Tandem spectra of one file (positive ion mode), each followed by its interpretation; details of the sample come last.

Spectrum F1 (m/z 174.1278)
- TALL (over 33%): 174.128 [precursor]
- MEDIUM (8 to 33%): 132.081 [C9H10N+ (loss of C3H6)] 148.977
- SHORT (up to 8%): 57.070 [C4H9+] 118.065 [C8H8N+ (loss of C4H8)] 130.967 144.081 [C10H10N+ (loss of C2H6)] 145.088 [C10H11N+•] 146.097 [C10H12N+ (loss of C2H4)] 147.962 150.974 151.938 158.096 [C11H12N+ (loss of CH4)] 159.104 [C11H13N+•]
ID: [M+H]+ of C12H15N; a weak lead is 2,2,4-Trimethyl-1,2-dihydroquinoline, CC1=CC(C)(C)Nc2ccccc21 or something close to it. (p = 0.66). RT = 6.7 min.
Ranked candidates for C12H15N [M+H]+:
  2,2,4-Trimethyl-1,2-dihydroquinoline, CC1=CC(C)(C)Nc2ccccc21 (40%)
  something else (60%)

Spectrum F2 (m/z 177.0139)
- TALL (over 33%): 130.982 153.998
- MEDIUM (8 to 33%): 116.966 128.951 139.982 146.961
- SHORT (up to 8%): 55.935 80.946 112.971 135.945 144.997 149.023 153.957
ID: Reads as inorganic or metal-containing ion. (p = 0.80). RT = 6.8 min

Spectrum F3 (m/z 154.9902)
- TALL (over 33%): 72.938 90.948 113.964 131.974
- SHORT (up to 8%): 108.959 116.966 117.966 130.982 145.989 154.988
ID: Reads as inorganic or metal-containing ion. (p = 0.80). RT = 6.8 min

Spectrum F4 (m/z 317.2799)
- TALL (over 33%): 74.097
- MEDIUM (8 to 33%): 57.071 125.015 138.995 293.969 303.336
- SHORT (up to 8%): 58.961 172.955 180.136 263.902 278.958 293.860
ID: Low-mass fragments fit 74.097 C4H12N+, 57.071 C4H9+. Ranked ion formulas (unconfirmed): C17H37N2O3+ 0.18. RT = 6.8 min

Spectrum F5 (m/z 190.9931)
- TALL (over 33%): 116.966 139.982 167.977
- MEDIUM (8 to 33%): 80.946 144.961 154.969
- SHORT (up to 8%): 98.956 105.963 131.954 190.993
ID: Reads as inorganic or metal-containing ion. (p = 0.80). RT = 6.8 min

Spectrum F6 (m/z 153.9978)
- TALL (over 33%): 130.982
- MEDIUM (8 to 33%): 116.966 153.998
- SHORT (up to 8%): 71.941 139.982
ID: Reads as inorganic or metal-containing ion. (p = 0.80). RT = 6.8 min

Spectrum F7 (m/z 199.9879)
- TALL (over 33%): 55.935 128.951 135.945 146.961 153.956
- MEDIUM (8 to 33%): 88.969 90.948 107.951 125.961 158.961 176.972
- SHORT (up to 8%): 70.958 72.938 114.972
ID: Reads as inorganic or metal-containing ion. (p = 0.80). RT = 6.8 min

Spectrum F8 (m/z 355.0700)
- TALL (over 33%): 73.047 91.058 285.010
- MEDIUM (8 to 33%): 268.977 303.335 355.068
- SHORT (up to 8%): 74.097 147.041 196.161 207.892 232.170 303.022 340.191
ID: Reads as siloxane background ion. (p = 0.95). RT = 6.9 min

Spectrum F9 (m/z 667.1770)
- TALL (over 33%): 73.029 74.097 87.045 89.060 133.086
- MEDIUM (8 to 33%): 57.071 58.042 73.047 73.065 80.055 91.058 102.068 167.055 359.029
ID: Low-mass fragments fit 133.086 C6H13O3+, 89.060 C4H9O2+, 87.045 C4H7O2+, 74.097 C4H12N+, 73.065 C4H9O+, 73.029 C3H5O2+. Possible markers: 133.086 (polyethylene glycol unit), 89.060 (polyethylene glycol unit). RT = 6.9 min

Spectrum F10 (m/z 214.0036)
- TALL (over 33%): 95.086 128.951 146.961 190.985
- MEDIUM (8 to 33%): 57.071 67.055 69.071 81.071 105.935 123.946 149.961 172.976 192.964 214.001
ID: Likely iron adduct ion: FeC6H10N2O3+. (p = 0.89). RT = 7.0 min

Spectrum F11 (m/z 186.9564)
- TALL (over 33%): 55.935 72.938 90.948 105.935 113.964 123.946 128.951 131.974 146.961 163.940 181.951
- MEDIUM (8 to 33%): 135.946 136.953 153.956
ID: Reads as inorganic or metal-containing ion. (p = 0.80). RT = 7.0 min

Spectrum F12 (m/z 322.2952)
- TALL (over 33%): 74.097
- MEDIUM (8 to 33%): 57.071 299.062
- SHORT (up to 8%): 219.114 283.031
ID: Low-mass fragments fit 74.097 C4H12N+, 57.071 C4H9+. RT = 7.0 min

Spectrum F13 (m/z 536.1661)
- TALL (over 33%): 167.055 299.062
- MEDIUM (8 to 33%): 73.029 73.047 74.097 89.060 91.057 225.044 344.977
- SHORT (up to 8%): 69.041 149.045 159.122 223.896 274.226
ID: Low-mass fragments fit 149.045 C5H9O5+, 89.060 C4H9O2+, 74.097 C4H12N+, 73.029 C3H5O2+. Possible markers: 89.060 (polyethylene glycol unit). RT = 7.1 min

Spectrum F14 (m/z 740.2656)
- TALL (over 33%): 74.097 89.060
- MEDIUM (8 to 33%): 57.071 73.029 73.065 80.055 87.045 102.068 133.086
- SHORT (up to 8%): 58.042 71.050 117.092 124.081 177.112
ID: Low-mass fragments fit 133.086 C6H13O3+, 89.060 C4H9O2+, 87.045 C4H7O2+, 74.097 C4H12N+, 73.065 C4H9O+, 73.029 C3H5O2+, 57.071 C4H9+. Possible markers: 133.086 (polyethylene glycol unit), 89.060 (polyethylene glycol unit). RT = 7.1 min

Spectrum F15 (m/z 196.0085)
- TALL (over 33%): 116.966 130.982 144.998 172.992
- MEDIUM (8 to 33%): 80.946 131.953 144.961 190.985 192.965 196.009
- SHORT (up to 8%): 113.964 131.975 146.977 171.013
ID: Reads as inorganic or metal-containing ion. (p = 0.80). RT = 7.2 min

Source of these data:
Acquired on: Q Exactive HF
Study design: Exo-metabolomics of culture supernatant from iron oxidizing bacteria, compared with medium blanks. Supernatants were solid phase extracted and analysed by untargeted LC-MS/MS.
Run type: blank
Study: Iron Oxidizing Bacteria Exo-Metabolomics
MassIVE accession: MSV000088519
